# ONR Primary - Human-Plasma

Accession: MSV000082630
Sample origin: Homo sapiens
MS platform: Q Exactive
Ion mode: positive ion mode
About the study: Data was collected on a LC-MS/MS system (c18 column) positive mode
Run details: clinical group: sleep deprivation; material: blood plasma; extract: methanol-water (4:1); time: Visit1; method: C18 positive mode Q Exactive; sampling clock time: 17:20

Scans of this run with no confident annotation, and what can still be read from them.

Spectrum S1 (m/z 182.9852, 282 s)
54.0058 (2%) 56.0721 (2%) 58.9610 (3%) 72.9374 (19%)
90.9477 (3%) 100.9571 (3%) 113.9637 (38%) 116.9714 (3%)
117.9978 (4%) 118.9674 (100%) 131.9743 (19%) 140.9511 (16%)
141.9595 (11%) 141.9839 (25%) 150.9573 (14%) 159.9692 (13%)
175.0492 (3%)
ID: Reads as inorganic or metal-containing ion.

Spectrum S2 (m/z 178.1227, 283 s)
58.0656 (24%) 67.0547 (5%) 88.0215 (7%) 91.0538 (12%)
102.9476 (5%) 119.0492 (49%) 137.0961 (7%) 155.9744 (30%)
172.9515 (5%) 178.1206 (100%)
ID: Losses from the precursor: C3H9N to 119.0492. Low-mass fragments fit 137.0961 C9H13O+, 91.0538 C7H7+, 58.0656 C3H8N+.

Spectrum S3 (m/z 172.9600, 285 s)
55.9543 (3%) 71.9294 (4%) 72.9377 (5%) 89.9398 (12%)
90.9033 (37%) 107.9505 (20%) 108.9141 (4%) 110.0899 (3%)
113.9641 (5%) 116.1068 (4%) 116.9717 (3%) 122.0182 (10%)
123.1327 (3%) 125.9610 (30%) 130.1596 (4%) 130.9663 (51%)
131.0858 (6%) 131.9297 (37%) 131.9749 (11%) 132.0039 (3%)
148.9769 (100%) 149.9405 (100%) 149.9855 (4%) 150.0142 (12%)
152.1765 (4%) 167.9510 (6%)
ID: Reads as inorganic or metal-containing ion.

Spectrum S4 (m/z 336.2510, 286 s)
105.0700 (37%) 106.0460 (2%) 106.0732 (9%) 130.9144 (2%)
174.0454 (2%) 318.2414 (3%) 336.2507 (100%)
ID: Ion formula probably C18H35NNaO3+. Another ion of the same compound would help confirm this.

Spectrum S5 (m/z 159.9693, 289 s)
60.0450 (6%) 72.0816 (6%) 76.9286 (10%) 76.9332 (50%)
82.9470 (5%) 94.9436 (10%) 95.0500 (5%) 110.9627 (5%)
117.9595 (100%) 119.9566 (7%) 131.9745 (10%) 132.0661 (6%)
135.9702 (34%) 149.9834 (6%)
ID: Reads as inorganic or metal-containing ion.

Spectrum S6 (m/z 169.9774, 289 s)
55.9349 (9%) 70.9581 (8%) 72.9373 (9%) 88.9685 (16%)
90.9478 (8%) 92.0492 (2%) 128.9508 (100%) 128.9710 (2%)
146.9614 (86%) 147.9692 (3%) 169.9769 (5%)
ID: Reads as inorganic or metal-containing ion.

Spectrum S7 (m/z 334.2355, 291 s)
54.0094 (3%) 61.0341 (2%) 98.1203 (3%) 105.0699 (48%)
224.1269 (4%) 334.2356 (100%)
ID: Ion formula probably C18H33NNaO3+. Another ion of the same compound would help confirm this.

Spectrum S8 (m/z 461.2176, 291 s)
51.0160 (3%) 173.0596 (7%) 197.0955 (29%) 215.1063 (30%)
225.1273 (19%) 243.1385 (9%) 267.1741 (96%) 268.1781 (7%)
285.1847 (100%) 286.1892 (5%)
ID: Ion C25H33O8+, likely [M+H]+ of C25H32O8; structure open.
